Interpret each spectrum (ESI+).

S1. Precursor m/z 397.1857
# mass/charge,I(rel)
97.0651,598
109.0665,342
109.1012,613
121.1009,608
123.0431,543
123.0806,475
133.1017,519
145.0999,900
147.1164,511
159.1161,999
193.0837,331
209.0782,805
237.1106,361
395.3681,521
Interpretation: Ranked ion formulas (unconfirmed): C18H30NaO8+ 0.16. Observed at 456 s.

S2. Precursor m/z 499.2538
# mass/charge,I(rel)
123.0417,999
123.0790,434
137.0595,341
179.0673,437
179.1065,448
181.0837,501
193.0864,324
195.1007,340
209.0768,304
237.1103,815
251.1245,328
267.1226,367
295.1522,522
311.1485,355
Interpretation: Not annotated. Observed at 458 s.

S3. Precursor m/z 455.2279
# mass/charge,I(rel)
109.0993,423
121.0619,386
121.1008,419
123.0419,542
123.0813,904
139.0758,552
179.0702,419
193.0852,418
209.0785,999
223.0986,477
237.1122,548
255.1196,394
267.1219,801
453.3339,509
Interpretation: Best ion formula, uncertain: C21H36NaO9+. This scan alone may not settle the call. Estimated probability 0.71. Observed at 458 s.
Peak assignments: 121.0619 = C6H10NaO+; 123.0419 = C5H8NaO2+; 139.0758 = C8H11O2+; 209.0785 = C9H14NaO4+; 223.0986 = C12H15O4+; 255.1196 = C11H20NaO5+

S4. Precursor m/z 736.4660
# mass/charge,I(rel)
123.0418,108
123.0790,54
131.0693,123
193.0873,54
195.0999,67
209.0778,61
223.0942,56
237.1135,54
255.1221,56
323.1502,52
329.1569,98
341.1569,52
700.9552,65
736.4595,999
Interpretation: Ranked ion formulas (unconfirmed): C38H67NNaO11+ 0.09. Observed at 462 s.

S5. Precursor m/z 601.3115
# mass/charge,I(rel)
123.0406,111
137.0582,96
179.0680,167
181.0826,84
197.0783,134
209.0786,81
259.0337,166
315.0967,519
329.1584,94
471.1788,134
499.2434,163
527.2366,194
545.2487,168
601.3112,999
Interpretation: Mass differences fit C4H8 to 545.2487. Observed at 480 s.

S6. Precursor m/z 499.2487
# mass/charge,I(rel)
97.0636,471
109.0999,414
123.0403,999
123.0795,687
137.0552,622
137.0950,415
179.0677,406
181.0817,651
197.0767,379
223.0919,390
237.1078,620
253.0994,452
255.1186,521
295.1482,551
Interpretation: Best ion formula, uncertain: C23H40NaO10+. Estimated probability 0.56. Observed at 599 s.
Peak assignments: 179.0677 = C8H12NaO3+

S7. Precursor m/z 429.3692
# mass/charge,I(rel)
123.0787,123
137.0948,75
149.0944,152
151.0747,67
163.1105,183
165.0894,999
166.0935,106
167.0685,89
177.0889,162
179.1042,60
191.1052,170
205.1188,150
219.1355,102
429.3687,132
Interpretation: Ranked ion formulas (unconfirmed): C24H49N2O4+ 0.16. Observed at 606 s.

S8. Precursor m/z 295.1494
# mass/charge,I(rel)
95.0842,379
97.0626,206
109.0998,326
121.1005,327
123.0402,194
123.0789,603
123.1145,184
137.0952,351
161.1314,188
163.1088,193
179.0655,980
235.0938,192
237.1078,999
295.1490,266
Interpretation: No annotation. Observed at 608 s.

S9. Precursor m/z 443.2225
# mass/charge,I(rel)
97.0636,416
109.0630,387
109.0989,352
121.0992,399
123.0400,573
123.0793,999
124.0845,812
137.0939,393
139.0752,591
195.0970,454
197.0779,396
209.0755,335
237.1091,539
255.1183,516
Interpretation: Best ion formula, uncertain: C20H36NaO9+. This scan alone may not settle the call. Estimated probability 0.68. Observed at 616 s.
Peak assignments: 109.0630 = C5H10NaO+; 137.0939 = C7H14NaO+; 197.0779 = C8H14NaO4+; 237.1091 = C11H18NaO4+

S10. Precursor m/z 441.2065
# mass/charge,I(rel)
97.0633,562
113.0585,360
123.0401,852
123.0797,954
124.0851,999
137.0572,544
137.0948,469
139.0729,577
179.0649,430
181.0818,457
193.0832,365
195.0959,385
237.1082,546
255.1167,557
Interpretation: No confident match or formula. Observed at 617 s.

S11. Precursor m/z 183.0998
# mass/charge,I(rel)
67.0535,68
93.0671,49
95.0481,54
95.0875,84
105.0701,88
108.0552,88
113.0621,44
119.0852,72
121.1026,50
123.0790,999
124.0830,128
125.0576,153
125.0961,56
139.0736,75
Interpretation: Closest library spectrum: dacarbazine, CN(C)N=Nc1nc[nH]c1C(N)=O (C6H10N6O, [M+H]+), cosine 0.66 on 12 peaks; too weak to name it. Observed at 622 s.

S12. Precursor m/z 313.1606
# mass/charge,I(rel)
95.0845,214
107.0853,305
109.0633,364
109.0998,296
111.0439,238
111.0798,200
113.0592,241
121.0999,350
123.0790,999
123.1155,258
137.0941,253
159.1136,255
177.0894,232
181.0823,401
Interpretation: Best ion formula, uncertain: C14H26NaO6+. This ion alone may not settle the call. Estimated probability 0.52. Observed at 631 s.
Peak assignments: 109.0633 = C5H10NaO+; 137.0941 = C7H14NaO+ (C7H12O5 lost); 177.0894 = C9H14NaO2+ (C5H12O4 lost); 181.0823 = C8H14NaO3+ (C6H12O3 lost)

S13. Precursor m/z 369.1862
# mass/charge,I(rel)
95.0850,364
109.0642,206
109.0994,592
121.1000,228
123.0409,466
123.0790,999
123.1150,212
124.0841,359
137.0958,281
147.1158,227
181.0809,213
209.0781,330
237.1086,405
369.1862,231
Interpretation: Best ion formula, uncertain: C17H30NaO7+. This scan alone may not settle the call. Estimated probability 0.69. Observed at 632 s.
Peak assignments: 123.0409 = C5H8NaO2+; 209.0781 = C9H14NaO4+ (C8H16O3 lost); 237.1086 = C11H18NaO4+ (C6H12O3 lost); 369.1862 = precursor

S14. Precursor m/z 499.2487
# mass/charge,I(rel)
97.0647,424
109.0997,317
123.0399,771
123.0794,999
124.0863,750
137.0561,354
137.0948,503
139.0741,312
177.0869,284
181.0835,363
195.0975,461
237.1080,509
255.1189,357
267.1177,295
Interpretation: Best ion formula, uncertain: C23H40NaO10+. Estimated probability 0.56. Observed at 633 s.
Peak assignments: 137.0561 = C6H10NaO2+; 137.0948 = C7H14NaO+; 139.0741 = C6H12NaO2+; 181.0835 = C8H14NaO3+

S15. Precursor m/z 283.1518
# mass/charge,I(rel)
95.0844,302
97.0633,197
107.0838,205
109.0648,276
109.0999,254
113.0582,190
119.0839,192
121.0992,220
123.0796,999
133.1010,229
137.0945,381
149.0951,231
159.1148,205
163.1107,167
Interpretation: Mass differences fit C6H10O4 to 137.0945, C6H10O5 to 121.0992. Observed at 644 s.

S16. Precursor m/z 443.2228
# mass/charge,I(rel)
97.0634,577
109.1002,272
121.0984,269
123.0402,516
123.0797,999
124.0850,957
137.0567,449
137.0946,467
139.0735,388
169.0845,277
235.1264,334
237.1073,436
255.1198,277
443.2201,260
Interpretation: Best ion formula, uncertain: C20H36NaO9+. This scan alone may not settle the call. Estimated probability 0.55. Observed at 645 s.
Peak assignments: 97.0634 = C4H10NaO+; 137.0567 = C6H10NaO2+; 137.0946 = C7H14NaO+; 139.0735 = C6H12NaO2+; 169.0845 = C7H14NaO3+; 255.1198 = C11H20NaO5+ (C9H16O4 lost)

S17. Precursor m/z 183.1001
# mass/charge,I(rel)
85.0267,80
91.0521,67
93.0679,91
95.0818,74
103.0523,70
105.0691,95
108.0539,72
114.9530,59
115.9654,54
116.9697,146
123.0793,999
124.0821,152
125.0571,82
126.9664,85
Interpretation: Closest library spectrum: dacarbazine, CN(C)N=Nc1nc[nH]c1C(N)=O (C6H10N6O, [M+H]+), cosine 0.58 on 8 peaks; too weak to name it. Observed at 655 s.

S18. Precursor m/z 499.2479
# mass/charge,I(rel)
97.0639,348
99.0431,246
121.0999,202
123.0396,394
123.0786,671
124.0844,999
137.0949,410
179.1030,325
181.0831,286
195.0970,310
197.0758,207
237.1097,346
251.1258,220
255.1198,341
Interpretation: Best ion formula, uncertain: C23H40NaO10+. Estimated probability 0.56. Observed at 665 s.
Peak assignments: 181.0831 = C8H14NaO3+; 237.1097 = C11H18NaO4+; 251.1258 = C12H20NaO4+

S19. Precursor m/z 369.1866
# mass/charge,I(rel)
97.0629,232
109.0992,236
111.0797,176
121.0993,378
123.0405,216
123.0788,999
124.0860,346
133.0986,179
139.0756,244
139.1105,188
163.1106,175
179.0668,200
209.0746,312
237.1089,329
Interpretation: Best ion formula, uncertain: C17H30NaO7+. This scan alone may not settle the call. Estimated probability 0.62. Observed at 670 s.
Peak assignments: 97.0629 = C4H10NaO+; 123.0405 = C5H8NaO2+; 139.0756 = C8H11O2+; 139.1105 = C7H16NaO+; 163.1106 = C9H16NaO+; 179.0668 = C8H12NaO3+ (C9H18O4 lost); 237.1089 = C11H18NaO4+ (C6H12O3 lost)

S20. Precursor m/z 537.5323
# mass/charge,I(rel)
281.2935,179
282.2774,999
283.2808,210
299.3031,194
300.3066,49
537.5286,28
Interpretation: [M+H]+ of C34H68N2O2; a weak lead is N-[2-(hexadecanoylamino)ethyl]hexadecanamide, CCCCCCCCCCCCCCCC(=O)NCCNC(=O)CCCCCCCCCCCCCCC or something close to it. Likely class: Fatty Acyls. Estimated probability 0.68. Observed at 690 s.
Peak assignments: 281.2935 = C18H37N2+; 282.2774 = C18H36NO+
Possible structures for C34H68N2O2 [M+H]+ (probability): N-[2-(hexadecanoylamino)ethyl]hexadecanamide, CCCCCCCCCCCCCCCC(=O)NCCNC(=O)CCCCCCCCCCCCCCC, p=0.68; not listed, p=0.32

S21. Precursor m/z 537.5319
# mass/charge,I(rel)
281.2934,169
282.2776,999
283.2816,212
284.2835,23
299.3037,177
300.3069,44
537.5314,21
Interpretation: [M+H]+ of C34H68N2O2; a weak lead is N-[2-(hexadecanoylamino)ethyl]hexadecanamide, CCCCCCCCCCCCCCCC(=O)NCCNC(=O)CCCCCCCCCCCCCCC or something close to it. Likely class: Fatty Acyls. Estimated probability 0.68. Observed at 692 s.
Peak assignments: 281.2934 = C18H37N2+; 282.2776 = C18H36NO+; 299.3037 = C18H39N2O+
Possible structures for C34H68N2O2 [M+H]+ (probability): N-[2-(hexadecanoylamino)ethyl]hexadecanamide, CCCCCCCCCCCCCCCC(=O)NCCNC(=O)CCCCCCCCCCCCCCC, p=0.68; not listed, p=0.32

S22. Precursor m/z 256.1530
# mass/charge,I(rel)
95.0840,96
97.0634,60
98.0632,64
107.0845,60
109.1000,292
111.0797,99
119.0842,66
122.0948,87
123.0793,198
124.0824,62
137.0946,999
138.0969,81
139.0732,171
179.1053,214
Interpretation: Best ion formula, uncertain: C13H22NO4+. This scan alone may not settle the call. Some main peaks are unassigned, so the spectrum may be mixed. Observed at 692 s.

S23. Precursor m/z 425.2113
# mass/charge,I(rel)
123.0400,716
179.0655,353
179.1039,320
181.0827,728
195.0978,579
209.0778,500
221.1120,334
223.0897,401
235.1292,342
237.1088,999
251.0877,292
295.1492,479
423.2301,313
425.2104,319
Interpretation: Likely formula C20H34O8 ([M+Na]+, ion C20H34NaO8+). Observed at 745 s.

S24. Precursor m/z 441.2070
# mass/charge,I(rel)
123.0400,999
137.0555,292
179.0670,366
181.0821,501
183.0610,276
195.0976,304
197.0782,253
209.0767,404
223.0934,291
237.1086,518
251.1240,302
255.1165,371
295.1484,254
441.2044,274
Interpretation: Best ion formula, uncertain: C20H34NaO9+. This scan alone may not settle the call. Observed at 753 s.

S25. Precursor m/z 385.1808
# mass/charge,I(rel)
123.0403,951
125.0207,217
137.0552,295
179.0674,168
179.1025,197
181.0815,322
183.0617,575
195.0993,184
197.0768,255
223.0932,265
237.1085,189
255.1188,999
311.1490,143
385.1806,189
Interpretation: Best ion formula, uncertain: C17H30NaO8+. Estimated probability 0.60. Observed at 755 s.
Peak assignments: 125.0207 = C4H6NaO3+; 179.0674 = C8H12NaO3+; 183.0617 = C7H12NaO4+; 195.0993 = C9H16NaO3+ (C8H14O5 lost); 223.0932 = C10H16NaO4+ (C7H14O4 lost); 237.1085 = C11H18NaO4+ (C6H12O4 lost); 255.1188 = C11H20NaO5+ (C6H10O3 lost)

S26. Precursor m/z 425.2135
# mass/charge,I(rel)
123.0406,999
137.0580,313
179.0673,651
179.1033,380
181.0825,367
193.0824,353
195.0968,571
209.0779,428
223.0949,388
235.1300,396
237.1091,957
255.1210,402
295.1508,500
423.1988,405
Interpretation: Likely formula C20H34O8 ([M+Na]+, ion C20H34NaO8+). Estimated probability 0.89. Observed at 777 s.
Peak assignments: 123.0406 = C5H8NaO2+; 137.0580 = C6H10NaO2+; 179.0673 = C8H12NaO3+; 179.1033 = C9H16NaO2+; 181.0825 = C8H14NaO3+; 193.0824 = C9H14NaO3+; 209.0779 = C9H14NaO4+; 223.0949 = C10H16NaO4+; 235.1300 = C12H20NaO3+ (C8H14O5 lost); 237.1091 = C11H18NaO4+ (C9H16O4 lost); 255.1210 = C11H20NaO5+ (C9H14O3 lost); 295.1508 = C14H24NaO5+ (C6H10O3 lost)

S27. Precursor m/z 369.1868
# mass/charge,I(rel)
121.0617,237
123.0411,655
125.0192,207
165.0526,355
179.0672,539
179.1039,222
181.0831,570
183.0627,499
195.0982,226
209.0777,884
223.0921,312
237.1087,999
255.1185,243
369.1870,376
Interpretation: Likely formula C17H30O7 ([M+Na]+, ion C17H30NaO7+). Estimated probability 0.81. Observed at 782 s.
Peak assignments: 121.0617 = C6H10NaO+; 123.0411 = C5H8NaO2+; 165.0526 = C7H10NaO3+; 179.0672 = C8H12NaO3+ (C9H18O4 lost); 179.1039 = C9H16NaO2+ (C8H14O5 lost); 181.0831 = C8H14NaO3+ (C9H16O4 lost); 183.0627 = C7H12NaO4+ (C10H18O3 lost); 195.0982 = C9H16NaO3+ (C8H14O4 lost); 209.0777 = C9H14NaO4+ (C8H16O3 lost); 237.1087 = C11H18NaO4+ (C6H12O3 lost); 369.1870 = precursor

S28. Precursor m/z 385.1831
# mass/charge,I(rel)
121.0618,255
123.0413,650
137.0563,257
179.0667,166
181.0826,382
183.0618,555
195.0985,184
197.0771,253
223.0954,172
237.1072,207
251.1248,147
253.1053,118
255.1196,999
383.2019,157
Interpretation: Best ion formula, uncertain: C17H30NaO8+. Estimated probability 0.60. Observed at 785 s.
Peak assignments: 121.0618 = C6H10NaO+; 123.0413 = C5H8NaO2+; 137.0563 = C6H10NaO2+; 179.0667 = C8H12NaO3+; 181.0826 = C8H14NaO3+; 183.0618 = C7H12NaO4+; 195.0985 = C9H16NaO3+ (C8H14O5 lost); 223.0954 = C10H16NaO4+ (C7H14O4 lost); 251.1248 = C12H20NaO4+ (C5H10O4 lost); 253.1053 = C11H18NaO5+ (C6H12O3 lost); 255.1196 = C11H20NaO5+ (C6H10O3 lost)

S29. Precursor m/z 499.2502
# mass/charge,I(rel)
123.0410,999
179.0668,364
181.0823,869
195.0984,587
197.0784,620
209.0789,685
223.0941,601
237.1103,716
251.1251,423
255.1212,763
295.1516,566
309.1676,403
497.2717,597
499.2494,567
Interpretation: Best ion formula, uncertain: C23H40NaO10+. This scan alone may not settle the call. Estimated probability 0.67. Observed at 786 s.
Peak assignments: 123.0410 = C5H8NaO2+; 179.0668 = C8H12NaO3+; 195.0984 = C9H16NaO3+; 197.0784 = C8H14NaO4+; 209.0789 = C9H14NaO4+; 223.0941 = C10H16NaO4+; 237.1103 = C11H18NaO4+; 251.1251 = C12H20NaO4+; 295.1516 = C14H24NaO5+; 499.2494 = precursor

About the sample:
Species: Homo sapiens
MS platform: maXis
Study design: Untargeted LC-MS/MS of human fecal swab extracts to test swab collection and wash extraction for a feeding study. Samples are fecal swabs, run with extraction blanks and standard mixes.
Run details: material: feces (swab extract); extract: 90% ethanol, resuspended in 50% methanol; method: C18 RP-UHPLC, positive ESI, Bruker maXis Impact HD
Title: feeding study
